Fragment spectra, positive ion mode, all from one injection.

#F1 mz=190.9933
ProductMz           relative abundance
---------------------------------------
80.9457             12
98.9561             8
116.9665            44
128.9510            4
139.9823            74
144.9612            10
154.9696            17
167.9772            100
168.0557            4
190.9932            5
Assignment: Likely inorganic or metal-containing ion. tR 296 s.

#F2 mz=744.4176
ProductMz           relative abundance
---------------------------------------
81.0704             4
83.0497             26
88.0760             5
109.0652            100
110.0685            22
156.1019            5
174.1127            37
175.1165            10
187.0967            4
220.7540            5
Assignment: Tentatively Leucomycin A9, COC1C(O)CC(=O)OC(C)CC=CC=CC(O)C(C)CC(CC=O)C1OC1OC(C)C(OC2CC(C)(O)C(OC(C)=O)C(C)O2)C(N(C)C)C1O (C37H61NO14, [M+H]+). Likely class: Organooxygen compounds. tR 296 s.
Chance of each structure for C37H61NO14 [M+H]+: Leucomycin A9, COC1C(O)CC(=O)OC(C)CC=CC=CC(O)C(C)CC(CC=O)C1OC1OC(C)C(OC2CC(C)(O)C(OC(C)=O)C(C)O2)C(N(C)C)C1O: 0.67 | COC1C(OC(C)=O)CC(=O)OC(C)CC=CC=CC(O)C(C)CC(CC=O)C1OC1OC(C)C(OC2CC(C)(O)C(O)C(C)O2)C(N(C)C)C1O: 0.04 | other: 0.29
Peak formulas, by exact mass: 81.0704 = C6H9+ | 83.0497 = C5H7O+ | 88.0760 = C4H10NO+ | 109.0652 = C7H9O+ | 156.1019 = C8H14NO2+ | 174.1127 = C8H16NO3+ | 187.0967 = C9H15O4+

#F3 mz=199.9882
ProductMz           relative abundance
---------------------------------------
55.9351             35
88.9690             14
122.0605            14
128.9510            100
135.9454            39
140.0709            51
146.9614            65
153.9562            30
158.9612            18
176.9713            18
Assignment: Likely inorganic or metal-containing ion. tR 297 s.

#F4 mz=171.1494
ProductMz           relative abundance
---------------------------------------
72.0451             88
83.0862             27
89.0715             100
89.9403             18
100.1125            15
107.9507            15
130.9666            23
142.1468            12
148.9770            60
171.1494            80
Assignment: [M+H]+ of C9H18N2O; a weak lead is 3-Cyclohexyl-1,1-dimethylurea, CN(C)C(=O)NC1CCCCC1 or something close to it. tR 297 s.
Chance of each structure for C9H18N2O [M+H]+: 3-Cyclohexyl-1,1-dimethylurea, CN(C)C(=O)NC1CCCCC1: 0.47 | other: 0.53
Peak formulas, by exact mass: 72.0451 = C3H6NO+ (C6H13N lost) | 83.0862 = C6H11+ (C3H8N2O lost) | 89.0715 = C3H9N2O+ (C6H10 lost) | 100.1125 = C6H14N+ (C3H5NO lost) | 171.1494 = C9H19N2O+ precursor

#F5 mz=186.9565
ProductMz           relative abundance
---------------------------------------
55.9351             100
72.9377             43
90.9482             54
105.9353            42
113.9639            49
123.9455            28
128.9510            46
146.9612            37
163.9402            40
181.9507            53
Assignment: Likely inorganic or metal-containing ion. tR 298 s.

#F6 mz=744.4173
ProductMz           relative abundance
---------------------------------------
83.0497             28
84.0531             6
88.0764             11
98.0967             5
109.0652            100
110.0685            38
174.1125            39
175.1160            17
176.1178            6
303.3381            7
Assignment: Tentatively Leucomycin A9, COC1C(O)CC(=O)OC(C)CC=CC=CC(O)C(C)CC(CC=O)C1OC1OC(C)C(OC2CC(C)(O)C(OC(C)=O)C(C)O2)C(N(C)C)C1O (C37H61NO14, [M+H]+). Likely class: Organooxygen compounds. tR 299 s.
Chance of each structure for C37H61NO14 [M+H]+: Leucomycin A9, COC1C(O)CC(=O)OC(C)CC=CC=CC(O)C(C)CC(CC=O)C1OC1OC(C)C(OC2CC(C)(O)C(OC(C)=O)C(C)O2)C(N(C)C)C1O: 0.64 | COC1C(OC(C)=O)CC(=O)OC(C)CC=CC=CC(O)C(C)CC(CC=O)C1OC1OC(C)C(OC2CC(C)(O)C(O)C(C)O2)C(N(C)C)C1O: 0.04 | other: 0.32
Peak formulas, by exact mass: 83.0497 = C5H7O+ | 88.0764 = C4H10NO+ | 98.0967 = C6H12N+ | 109.0652 = C7H9O+ | 174.1125 = C8H16NO3+

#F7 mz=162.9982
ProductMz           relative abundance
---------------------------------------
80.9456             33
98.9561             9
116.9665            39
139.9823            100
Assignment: Likely inorganic or metal-containing ion. tR 301 s.

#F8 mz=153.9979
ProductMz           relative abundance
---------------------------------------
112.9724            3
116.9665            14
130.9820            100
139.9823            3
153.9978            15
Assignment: Likely inorganic or metal-containing ion. tR 301 s.

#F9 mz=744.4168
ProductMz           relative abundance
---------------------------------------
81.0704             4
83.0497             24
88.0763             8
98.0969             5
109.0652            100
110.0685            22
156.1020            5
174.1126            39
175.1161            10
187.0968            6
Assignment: Tentatively Leucomycin A9, COC1C(O)CC(=O)OC(C)CC=CC=CC(O)C(C)CC(CC=O)C1OC1OC(C)C(OC2CC(C)(O)C(OC(C)=O)C(C)O2)C(N(C)C)C1O (C37H61NO14, [M+H]+). Likely class: Organooxygen compounds. tR 302 s.
Chance of each structure for C37H61NO14 [M+H]+: Leucomycin A9, COC1C(O)CC(=O)OC(C)CC=CC=CC(O)C(C)CC(CC=O)C1OC1OC(C)C(OC2CC(C)(O)C(OC(C)=O)C(C)O2)C(N(C)C)C1O: 0.68 | COC1C(OC(C)=O)CC(=O)OC(C)CC=CC=CC(O)C(C)CC(CC=O)C1OC1OC(C)C(OC2CC(C)(O)C(O)C(C)O2)C(N(C)C)C1O: 0.04 | other: 0.28
Peak formulas, by exact mass: 83.0497 = C5H7O+ | 88.0763 = C4H10NO+ | 98.0969 = C6H12N+ | 109.0652 = C7H9O+ | 156.1020 = C8H14NO2+ | 174.1126 = C8H16NO3+ | 187.0968 = C9H15O4+

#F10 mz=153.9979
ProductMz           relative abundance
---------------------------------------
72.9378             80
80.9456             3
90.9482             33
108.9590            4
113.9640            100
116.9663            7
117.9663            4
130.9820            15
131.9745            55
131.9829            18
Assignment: Likely inorganic or metal-containing ion. tR 303 s.

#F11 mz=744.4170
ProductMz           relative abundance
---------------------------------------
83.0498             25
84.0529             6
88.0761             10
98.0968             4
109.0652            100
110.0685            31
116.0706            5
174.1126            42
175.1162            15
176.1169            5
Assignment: Tentatively Leucomycin A9, COC1C(O)CC(=O)OC(C)CC=CC=CC(O)C(C)CC(CC=O)C1OC1OC(C)C(OC2CC(C)(O)C(OC(C)=O)C(C)O2)C(N(C)C)C1O (C37H61NO14, [M+H]+). Likely class: Organooxygen compounds. tR 304 s.
Chance of each structure for C37H61NO14 [M+H]+: Leucomycin A9, COC1C(O)CC(=O)OC(C)CC=CC=CC(O)C(C)CC(CC=O)C1OC1OC(C)C(OC2CC(C)(O)C(OC(C)=O)C(C)O2)C(N(C)C)C1O: 0.66 | COC1C(OC(C)=O)CC(=O)OC(C)CC=CC=CC(O)C(C)CC(CC=O)C1OC1OC(C)C(OC2CC(C)(O)C(O)C(C)O2)C(N(C)C)C1O: 0.04 | other: 0.30
Peak formulas, by exact mass: 83.0498 = C5H7O+ | 88.0761 = C4H10NO+ | 98.0968 = C6H12N+ | 109.0652 = C7H9O+ | 116.0706 = C5H10NO2+ | 174.1126 = C8H16NO3+

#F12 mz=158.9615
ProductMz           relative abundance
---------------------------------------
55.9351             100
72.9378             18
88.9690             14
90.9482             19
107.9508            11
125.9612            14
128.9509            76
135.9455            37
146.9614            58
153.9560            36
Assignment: Likely inorganic or metal-containing ion. tR 304 s.

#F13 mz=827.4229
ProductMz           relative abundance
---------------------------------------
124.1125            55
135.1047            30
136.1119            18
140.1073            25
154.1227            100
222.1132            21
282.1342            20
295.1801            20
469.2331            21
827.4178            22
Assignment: C46H59N4O10+; most likely C46H58N4O10 as [M+H]+. No structure assigned. tR 304 s.
Chance of each structure for C46H58N4O10 [M+H]+: CCC1(O)CC2CN(CCc3c([nH]c4ccccc34)C(C(=O)OC)(c3cc4c(cc3OC)N(C)C3C(O)(C(=O)OC)C(OC(C)=O)C5(CC)C=CC[N+]6([O-])CCC43C56)C2)C1: 0.10 | CCC1(O)CC2CC(C(=O)OC)(c3cc4c(cc3OC)N(C)C3C(O)(C(=O)OC)C(OC(C)=O)C5(CC)C=CCN6CCC43C65)c3[nH]c4ccccc4c3CC[N+]([O-])(C2)C1: 0.07 | CCC1(O)CC2CN(CCc3c([nH]c4ccccc34)C(C(=O)OC)(c3cc4c(cc3OC)N(C)C3C(O)(C(=O)OC)C(OC(=O)CO)C5(CC)C=CCN6CCC43C65)C2)C1: 0.07 | other: 0.76
Peak formulas, by exact mass: 124.1125 = C8H14N+ | 135.1047 = C9H13N+• | 136.1119 = C9H14N+ | 140.1073 = C8H14NO+ | 154.1227 = C9H16NO+ | 222.1132 = C12H16NO3+ | 282.1342 = C14H20NO5+ | 295.1801 = C19H23N2O+ | 469.2331 = C26H33N2O6+ | 827.4178 = C46H59N4O10+ precursor

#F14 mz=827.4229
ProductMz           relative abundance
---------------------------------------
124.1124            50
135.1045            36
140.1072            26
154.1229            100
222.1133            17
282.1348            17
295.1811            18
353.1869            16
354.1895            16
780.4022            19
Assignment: C46H59N4O10+; most likely C46H58N4O10 as [M+H]+. No structure assigned. tR 306 s.
Chance of each structure for C46H58N4O10 [M+H]+: CCC1(O)CC2CN(CCc3c([nH]c4ccccc34)C(C(=O)OC)(c3cc4c(cc3OC)N(C)C3C(O)(C(=O)OC)C(OC(C)=O)C5(CC)C=CC[N+]6([O-])CCC43C56)C2)C1: 0.12 | CCC1(O)CC2CN(CCc3c([nH]c4ccccc34)C(C(=O)OC)(c3cc4c(cc3OC)N(C)C3(O)C(O)(C(=O)OC)C(OC(C)=O)C5(CC)C=CCN6CCC43C65)C2)C1: 0.04 | CCC1(O)CC2CN(CCc3c([nH]c4ccccc34)C(C(=O)OC)(c3c(OC)cc4c(c3O)C35CCN6CC=CC(CC)(C(OC(C)=O)C(O)(C(=O)OC)C3N4C)C65)C2)C1: 0.03 | CCC1(O)CC2CC(C(=O)OC)(c3cc4c(cc3OC)N(C)C3C(O)(C(=O)OC)C(OC(C)=O)C5(CC)C=CCN6CCC43C65)c3[nH]c4ccccc4c3CC[N+]([O-])(C2)C1: 0.03 | other: 0.78
Peak formulas, by exact mass: 124.1124 = C8H14N+ | 135.1045 = C9H13N+• | 140.1072 = C8H14NO+ | 154.1229 = C9H16NO+ | 222.1133 = C12H16NO3+ | 282.1348 = C14H20NO5+ | 295.1811 = C19H23N2O+ | 353.1869 = C21H25N2O3+

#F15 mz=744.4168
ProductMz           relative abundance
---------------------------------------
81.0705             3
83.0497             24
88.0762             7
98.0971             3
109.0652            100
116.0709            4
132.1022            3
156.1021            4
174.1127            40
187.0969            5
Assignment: Tentatively Leucomycin A9, COC1C(O)CC(=O)OC(C)CC=CC=CC(O)C(C)CC(CC=O)C1OC1OC(C)C(OC2CC(C)(O)C(OC(C)=O)C(C)O2)C(N(C)C)C1O (C37H61NO14, [M+H]+). Likely class: Organooxygen compounds. tR 306 s.
Chance of each structure for C37H61NO14 [M+H]+: Leucomycin A9, COC1C(O)CC(=O)OC(C)CC=CC=CC(O)C(C)CC(CC=O)C1OC1OC(C)C(OC2CC(C)(O)C(OC(C)=O)C(C)O2)C(N(C)C)C1O: 0.69 | COC1C(OC(C)=O)CC(=O)OC(C)CC=CC=CC(O)C(C)CC(CC=O)C1OC1OC(C)C(OC2CC(C)(O)C(O)C(C)O2)C(N(C)C)C1O: 0.04 | other: 0.27
Peak formulas, by exact mass: 83.0497 = C5H7O+ | 88.0762 = C4H10NO+ | 109.0652 = C7H9O+ | 156.1021 = C8H14NO2+ | 174.1127 = C8H16NO3+ | 187.0969 = C9H15O4+

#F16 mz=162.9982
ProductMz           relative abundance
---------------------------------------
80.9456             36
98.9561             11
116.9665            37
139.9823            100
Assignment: Likely inorganic or metal-containing ion. tR 307 s.

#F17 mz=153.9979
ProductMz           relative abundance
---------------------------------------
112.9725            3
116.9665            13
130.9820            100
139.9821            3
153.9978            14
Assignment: Likely inorganic or metal-containing ion. tR 307 s.

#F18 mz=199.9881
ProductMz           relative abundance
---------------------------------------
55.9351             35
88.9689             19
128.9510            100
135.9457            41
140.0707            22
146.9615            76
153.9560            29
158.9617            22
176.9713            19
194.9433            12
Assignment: Likely inorganic or metal-containing ion. tR 307 s.

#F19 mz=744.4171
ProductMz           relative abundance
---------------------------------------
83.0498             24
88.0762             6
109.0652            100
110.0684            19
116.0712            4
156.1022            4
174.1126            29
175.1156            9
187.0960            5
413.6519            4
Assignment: Tentatively Leucomycin A9, COC1C(O)CC(=O)OC(C)CC=CC=CC(O)C(C)CC(CC=O)C1OC1OC(C)C(OC2CC(C)(O)C(OC(C)=O)C(C)O2)C(N(C)C)C1O (C37H61NO14, [M+H]+). Likely class: Organooxygen compounds. tR 308 s.
Chance of each structure for C37H61NO14 [M+H]+: Leucomycin A9, COC1C(O)CC(=O)OC(C)CC=CC=CC(O)C(C)CC(CC=O)C1OC1OC(C)C(OC2CC(C)(O)C(OC(C)=O)C(C)O2)C(N(C)C)C1O: 0.66 | COC1C(OC(C)=O)CC(=O)OC(C)CC=CC=CC(O)C(C)CC(CC=O)C1OC1OC(C)C(OC2CC(C)(O)C(O)C(C)O2)C(N(C)C)C1O: 0.04 | other: 0.30
Peak formulas, by exact mass: 83.0498 = C5H7O+ | 88.0762 = C4H10NO+ | 109.0652 = C7H9O+ | 156.1022 = C8H14NO2+ | 174.1126 = C8H16NO3+ | 187.0960 = C9H15O4+

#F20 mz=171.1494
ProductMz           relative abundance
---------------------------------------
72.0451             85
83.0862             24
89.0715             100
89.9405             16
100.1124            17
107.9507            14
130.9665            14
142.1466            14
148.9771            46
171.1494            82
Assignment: C9H19N2O+; most likely C9H18N2O as [M+H]+. No structure assigned. tR 308 s.
Chance of each structure for C9H18N2O [M+H]+: 3-Cyclohexyl-1,1-dimethylurea, CN(C)C(=O)NC1CCCCC1: 0.48 | other: 0.52
Peak formulas, by exact mass: 72.0451 = C3H6NO+ (C6H13N lost) | 83.0862 = C6H11+ (C3H8N2O lost) | 89.0715 = C3H9N2O+ (C6H10 lost) | 100.1124 = C6H14N+ (C3H5NO lost) | 171.1494 = C9H19N2O+ precursor

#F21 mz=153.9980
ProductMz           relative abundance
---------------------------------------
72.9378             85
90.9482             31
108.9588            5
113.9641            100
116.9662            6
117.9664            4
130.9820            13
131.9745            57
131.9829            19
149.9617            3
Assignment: Likely inorganic or metal-containing ion. tR 309 s.

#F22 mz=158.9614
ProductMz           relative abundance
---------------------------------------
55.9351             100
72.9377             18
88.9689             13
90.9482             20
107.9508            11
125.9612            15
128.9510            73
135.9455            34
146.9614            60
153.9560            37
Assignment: Likely inorganic or metal-containing ion. tR 310 s.

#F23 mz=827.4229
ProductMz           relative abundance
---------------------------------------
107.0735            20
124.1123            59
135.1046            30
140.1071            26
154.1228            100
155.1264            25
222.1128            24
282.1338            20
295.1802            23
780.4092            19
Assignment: C46H59N4O10+; most likely C46H58N4O10 as [M+H]+. No structure assigned. tR 312 s.
Chance of each structure for C46H58N4O10 [M+H]+: CCC1(O)CC2CN(CCc3c([nH]c4ccccc34)C(C(=O)OC)(c3cc4c(cc3OC)N(C)C3C(O)(C(=O)OC)C(OC(C)=O)C5(CC)C=CC[N+]6([O-])CCC43C56)C2)C1: 0.12 | CCC1(O)CC2CN(CCc3c([nH]c4ccccc34)C(C(=O)OC)(c3cc4c(cc3OC)N(C)C3(O)C(O)(C(=O)OC)C(OC(C)=O)C5(CC)C=CCN6CCC43C65)C2)C1: 0.04 | CCC1(O)CC2CN(CCc3c([nH]c4ccccc34)C(C(=O)OC)(c3c(OC)cc4c(c3O)C35CCN6CC=CC(CC)(C(OC(C)=O)C(O)(C(=O)OC)C3N4C)C65)C2)C1: 0.03 | CCC1(O)CC2CC(C(=O)OC)(c3cc4c(cc3OC)N(C)C3C(O)(C(=O)OC)C(OC(C)=O)C5(CC)C=CCN6CCC43C65)c3[nH]c4ccccc4c3CC[N+]([O-])(C2)C1: 0.03 | other: 0.78
Peak formulas, by exact mass: 107.0735 = C7H9N+• | 124.1123 = C8H14N+ | 135.1046 = C9H13N+• | 140.1071 = C8H14NO+ | 154.1228 = C9H16NO+ | 222.1128 = C12H16NO3+ | 282.1338 = C14H20NO5+ | 295.1802 = C19H23N2O+ | 780.4092 = C45H56N4O8+•

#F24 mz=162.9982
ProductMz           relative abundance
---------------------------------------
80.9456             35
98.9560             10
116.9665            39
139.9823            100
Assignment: Likely inorganic or metal-containing ion. tR 312 s.

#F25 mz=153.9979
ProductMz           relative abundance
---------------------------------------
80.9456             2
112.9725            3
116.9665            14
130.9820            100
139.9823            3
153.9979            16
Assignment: Likely inorganic or metal-containing ion. tR 313 s.

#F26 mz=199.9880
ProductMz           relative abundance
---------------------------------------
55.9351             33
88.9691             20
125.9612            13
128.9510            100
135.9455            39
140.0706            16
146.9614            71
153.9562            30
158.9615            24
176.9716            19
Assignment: Likely inorganic or metal-containing ion. tR 313 s.

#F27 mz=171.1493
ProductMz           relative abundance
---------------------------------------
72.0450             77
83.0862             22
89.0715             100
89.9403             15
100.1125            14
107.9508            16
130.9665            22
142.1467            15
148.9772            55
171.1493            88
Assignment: [M+H]+ of C9H18N2O; a weak lead is 3-Cyclohexyl-1,1-dimethylurea, CN(C)C(=O)NC1CCCCC1 or something close to it. tR 314 s.
Chance of each structure for C9H18N2O [M+H]+: 3-Cyclohexyl-1,1-dimethylurea, CN(C)C(=O)NC1CCCCC1: 0.47 | other: 0.53
Peak formulas, by exact mass: 72.0450 = C3H6NO+ (C6H13N lost) | 83.0862 = C6H11+ (C3H8N2O lost) | 89.0715 = C3H9N2O+ (C6H10 lost) | 100.1125 = C6H14N+ (C3H5NO lost) | 171.1493 = C9H19N2O+ precursor

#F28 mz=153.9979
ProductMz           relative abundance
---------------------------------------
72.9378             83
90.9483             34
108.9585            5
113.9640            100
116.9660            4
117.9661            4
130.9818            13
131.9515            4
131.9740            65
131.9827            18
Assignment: Likely inorganic or metal-containing ion. tR 315 s.

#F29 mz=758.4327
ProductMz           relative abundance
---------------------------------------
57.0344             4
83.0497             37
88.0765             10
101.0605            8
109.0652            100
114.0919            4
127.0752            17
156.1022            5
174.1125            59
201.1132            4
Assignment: Tentatively Leucomycin A7, CCC(=O)OC1C(C)OC(OC2C(C)OC(OC3C(CC=O)CC(C)C(O)C=CC=CCC(C)OC(=O)CC(O)C3OC)C(O)C2N(C)C)CC1(C)O (C38H63NO14, [M+H]+). tR 315 s.
Chance of each structure for C38H63NO14 [M+H]+: Leucomycin A7, CCC(=O)OC1C(C)OC(OC2C(C)OC(OC3C(CC=O)CC(C)C(O)C=CC=CCC(C)OC(=O)CC(O)C3OC)C(O)C2N(C)C)CC1(C)O: 0.67 | other: 0.33
Peak formulas, by exact mass: 83.0497 = C5H7O+ | 88.0765 = C4H10NO+ | 101.0605 = C5H9O2+ | 109.0652 = C7H9O+ | 127.0752 = C7H11O2+ | 156.1022 = C8H14NO2+ | 174.1125 = C8H16NO3+ | 201.1132 = C10H17O4+

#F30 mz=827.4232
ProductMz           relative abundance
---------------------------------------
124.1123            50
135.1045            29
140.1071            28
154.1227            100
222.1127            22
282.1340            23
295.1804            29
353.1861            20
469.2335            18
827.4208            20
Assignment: C46H59N4O10+; most likely C46H58N4O10 as [M+H]+. No structure assigned. tR 316 s.
Chance of each structure for C46H58N4O10 [M+H]+: CCC1(O)CC2CN(CCc3c([nH]c4ccccc34)C(C(=O)OC)(c3cc4c(cc3OC)N(C)C3C(O)(C(=O)OC)C(OC(C)=O)C5(CC)C=CC[N+]6([O-])CCC43C56)C2)C1: 0.10 | CCC1(O)CC2CC(C(=O)OC)(c3cc4c(cc3OC)N(C)C3C(O)(C(=O)OC)C(OC(C)=O)C5(CC)C=CCN6CCC43C65)c3[nH]c4ccccc4c3CC[N+]([O-])(C2)C1: 0.07 | CCC1(O)CC2CN(CCc3c([nH]c4ccccc34)C(C(=O)OC)(c3cc4c(cc3OC)N(C)C3C(O)(C(=O)OC)C(OC(=O)CO)C5(CC)C=CCN6CCC43C65)C2)C1: 0.07 | other: 0.76
Peak formulas, by exact mass: 124.1123 = C8H14N+ | 135.1045 = C9H13N+• | 140.1071 = C8H14NO+ | 154.1227 = C9H16NO+ | 222.1127 = C12H16NO3+ | 282.1340 = C14H20NO5+ | 295.1804 = C19H23N2O+ | 353.1861 = C21H25N2O3+ | 469.2335 = C26H33N2O6+ | 827.4208 = C46H59N4O10+ precursor

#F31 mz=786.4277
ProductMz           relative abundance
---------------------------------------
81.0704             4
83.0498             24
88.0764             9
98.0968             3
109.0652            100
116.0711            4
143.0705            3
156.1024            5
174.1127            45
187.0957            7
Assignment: C39H64NO15+; most likely C39H63NO15 as [M+H]+. No structure assigned. Likely class: Carboxylic acids and derivatives. tR 317 s.
Chance of each structure for C39H63NO15 [M+H]+: Leucomycin A8, COC1C(OC(C)=O)CC(=O)OC(C)CC=CC=CC(O)C(C)CC(CC=O)C1OC1OC(C)C(OC2CC(C)(O)C(OC(C)=O)C(C)O2)C(N(C)C)C1O: 0.30 | COC1C(O)CC(=O)OC(C)CC=CC=CC(OC(C)=O)C(C)CC(CC=O)C1OC1OC(C)C(OC2CC(C)(O)C(OC(C)=O)C(C)O2)C(N(C)C)C1O: 0.06 | other: 0.64
Peak formulas, by exact mass: 81.0704 = C6H9+ | 83.0498 = C5H7O+ | 88.0764 = C4H10NO+ | 109.0652 = C7H9O+ | 156.1024 = C8H14NO2+ | 174.1127 = C8H16NO3+

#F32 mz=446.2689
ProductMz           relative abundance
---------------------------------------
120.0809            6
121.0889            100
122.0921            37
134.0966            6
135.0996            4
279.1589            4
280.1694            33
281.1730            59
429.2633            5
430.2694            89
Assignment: Best ion formula, uncertain: C29H36NO3+. This scan alone may not settle the call. Some main peaks are unassigned, so the spectrum may be mixed. tR 317 s.

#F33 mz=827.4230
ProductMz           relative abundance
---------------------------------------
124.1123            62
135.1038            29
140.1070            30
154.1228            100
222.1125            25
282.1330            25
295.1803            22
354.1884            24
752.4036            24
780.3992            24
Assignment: C46H59N4O10+; most likely C46H58N4O10 as [M+H]+. No structure assigned. tR 318 s.
Chance of each structure for C46H58N4O10 [M+H]+: CCC1(O)CC2CN(CCc3c([nH]c4ccccc34)C(C(=O)OC)(c3cc4c(cc3OC)N(C)C3C(O)(C(=O)OC)C(OC(C)=O)C5(CC)C=CC[N+]6([O-])CCC43C56)C2)C1: 0.12 | CCC1(O)CC2CN(CCc3c([nH]c4ccccc34)C(C(=O)OC)(c3cc4c(cc3OC)N(C)C3(O)C(O)(C(=O)OC)C(OC(C)=O)C5(CC)C=CCN6CCC43C65)C2)C1: 0.04 | CCC1(O)CC2CN(CCc3c([nH]c4ccccc34)C(C(=O)OC)(c3c(OC)cc4c(c3O)C35CCN6CC=CC(CC)(C(OC(C)=O)C(O)(C(=O)OC)C3N4C)C65)C2)C1: 0.03 | CCC1(O)CC2CC(C(=O)OC)(c3cc4c(cc3OC)N(C)C3C(O)(C(=O)OC)C(OC(C)=O)C5(CC)C=CCN6CCC43C65)c3[nH]c4ccccc4c3CC[N+]([O-])(C2)C1: 0.03 | other: 0.78
Peak formulas, by exact mass: 124.1123 = C8H14N+ | 135.1038 = C9H13N+• | 140.1070 = C8H14NO+ | 154.1228 = C9H16NO+ | 222.1125 = C12H16NO3+ | 282.1330 = C12H18N4O4+• | 295.1803 = C19H23N2O+ | 354.1884 = C13H28N3O8+ | 752.4036 = C45H56N2O8+•

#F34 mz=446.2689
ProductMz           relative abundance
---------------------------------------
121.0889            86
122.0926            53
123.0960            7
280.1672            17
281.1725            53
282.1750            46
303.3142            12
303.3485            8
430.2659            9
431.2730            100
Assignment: Best ion formula, uncertain: C29H36NO3+. This scan alone may not settle the call. Some main peaks are unassigned, so the spectrum may be mixed. tR 318 s.

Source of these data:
Acquired on: Q Exactive HF
Preparation in this study: Commercial natural product pool at 5 ug/mL; Q Exactive HF LC-MS/MS in DDA mode with varied acquisition parameters.
Method: DDA, monoisotopic selection off
Dose: 5 ug/mL
Material: commercial natural products pool
Project: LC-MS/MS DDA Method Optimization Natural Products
Keywords: Natural compounds, Parameters, DDA
